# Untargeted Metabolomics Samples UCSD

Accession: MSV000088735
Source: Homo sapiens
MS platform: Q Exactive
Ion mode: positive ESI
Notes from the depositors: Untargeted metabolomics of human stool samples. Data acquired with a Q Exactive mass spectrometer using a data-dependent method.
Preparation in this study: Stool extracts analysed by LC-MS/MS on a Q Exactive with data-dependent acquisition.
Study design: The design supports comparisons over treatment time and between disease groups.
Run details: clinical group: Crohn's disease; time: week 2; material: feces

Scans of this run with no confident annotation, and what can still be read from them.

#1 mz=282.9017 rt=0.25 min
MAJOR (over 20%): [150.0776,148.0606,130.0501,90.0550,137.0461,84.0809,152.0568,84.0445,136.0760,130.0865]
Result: No formula scored well. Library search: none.

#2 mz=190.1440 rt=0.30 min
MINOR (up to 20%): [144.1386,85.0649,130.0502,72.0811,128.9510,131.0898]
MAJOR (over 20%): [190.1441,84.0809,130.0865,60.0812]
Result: Likely formula C9H19NO3 ([M+H]+, ion C9H20NO3+).
Ranked candidates for C9H19NO3 [M+H]+: C[N+](C)(C)C(CCCCO)C(=O)[O-] (in silico): 12% | something else: 88%
Fragment ions: 190.1441 = C9H20NO3+ (precursor) | 144.1386 = C8H18NO+ (loss of CH2O2) | 130.0865 = C6H12NO2+ (loss of C3H8O) | 85.0649 = C5H9O+ | 84.0809 = C5H10N+ | 72.0811 = C4H10N+ | 60.0812 = C3H10N+

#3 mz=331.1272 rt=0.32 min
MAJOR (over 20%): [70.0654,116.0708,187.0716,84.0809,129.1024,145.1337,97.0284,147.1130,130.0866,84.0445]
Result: Fragments with one fitting formula: 147.1130 C6H15N2O2+, 145.1337 C7H17N2O+, 130.0866 C6H12NO2+, 129.1024 C6H13N2O+, 116.0708 C5H10NO2+, 97.0284 C5H5O2+, 84.0809 C5H10N+, 84.0445 C4H6NO+, 70.0654 C4H8N+. No formula scored well. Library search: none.

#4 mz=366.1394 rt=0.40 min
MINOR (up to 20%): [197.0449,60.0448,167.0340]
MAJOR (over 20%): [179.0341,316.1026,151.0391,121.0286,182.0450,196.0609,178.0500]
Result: Tentatively N-acetyl-9-O-acetyl-2-O-methyl-alpha-neuraminic acid, COC1(C(=O)O)CC(O)C(NC(C)=O)C(C(O)C(O)COC(C)=O)O1 or a related isomer (C14H23NO10, [M+H]+). Class: Organooxygen compounds.
Ranked candidates for C14H23NO10 [M+H]+: N-acetyl-9-O-acetyl-2-O-methyl-alpha-neuraminic acid, COC1(C(=O)O)CC(O)C(NC(C)=O)C(C(O)C(O)COC(C)=O)O1: 39% | COC(COC(C)=O)C(O)C1OC(O)(C(=O)O)CC(O)C1NC(C)=O: 6% | COC1(C(=O)O)CC(OC(C)=O)C(NC(C)=O)C(C(O)C(O)CO)O1: 4% | COC(CO)C(O)C1OC(O)(C(=O)O)CC(OC(C)=O)C1NC(C)=O: 3% | COC(C(O)C(C)=O)C(O)C1OC(O)(C(=O)O)CC(O)C1NC(C)=O: 3% | something else: 45%
Fragment ions: 316.1026 = C13H18NO8+ (loss of CH6O2) | 197.0449 = C9H9O5+ | 196.0609 = C9H10NO4+ | 182.0450 = C8H8NO4+ | 179.0341 = C9H7O4+ | 178.0500 = C9H8NO3+ | 167.0340 = C8H7O4+ | 151.0391 = C8H7O3+ | 121.0286 = C7H5O2+ | 60.0448 = C2H6NO+

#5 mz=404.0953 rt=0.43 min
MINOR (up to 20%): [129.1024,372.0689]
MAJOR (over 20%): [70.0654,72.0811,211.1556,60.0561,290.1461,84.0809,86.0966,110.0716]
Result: Ion formula probably C14H23KNO10+. Another ion of the same compound would help confirm this.
Fragment ions: 372.0689 = C13H19KNO9+ (loss of CH4O) | 86.0966 = C5H12N+ | 84.0809 = C5H10N+ | 72.0811 = C4H10N+ | 70.0654 = C4H8N+

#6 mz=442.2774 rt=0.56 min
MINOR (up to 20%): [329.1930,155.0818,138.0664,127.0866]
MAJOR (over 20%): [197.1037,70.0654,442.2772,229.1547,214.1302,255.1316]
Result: Likely formula C19H35N7O5 ([M+H]+, ion C19H36N7O5+). Class: Polypeptides.
Fragment ions: 442.2772 = C19H36N7O5+ (precursor) | 329.1930 = C13H25N6O4+ | 229.1547 = C11H21N2O3+ | 214.1302 = C8H16N5O2+ | 197.1037 = C8H13N4O2+ | 155.0818 = C7H11N2O2+ | 138.0664 = C6H8N3O+ | 127.0866 = C6H11N2O+ | 70.0654 = C4H8N+

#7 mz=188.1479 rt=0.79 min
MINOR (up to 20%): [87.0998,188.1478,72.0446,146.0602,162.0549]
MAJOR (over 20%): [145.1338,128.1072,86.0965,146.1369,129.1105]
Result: N-(5-acetamidopentyl)acetamide, CC(=O)NCCCCCNC(C)=O; C9H18N2O2, [M+H]+. No standard was run. The selected precursor is its M+1 isotope peak.

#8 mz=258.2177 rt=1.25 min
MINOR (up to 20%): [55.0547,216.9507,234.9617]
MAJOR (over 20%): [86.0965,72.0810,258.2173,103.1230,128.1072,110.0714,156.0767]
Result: Likely formula C13H27N3O2 ([M+H]+, ion C13H28N3O2+).
Fragment ions: 258.2173 = C13H28N3O2+ (precursor) | 128.1072 = C7H14NO+ | 110.0714 = C5H8N3+ | 103.1230 = C5H15N2+ | 86.0965 = C5H12N+ | 72.0810 = C4H10N+ | 55.0547 = C4H7+
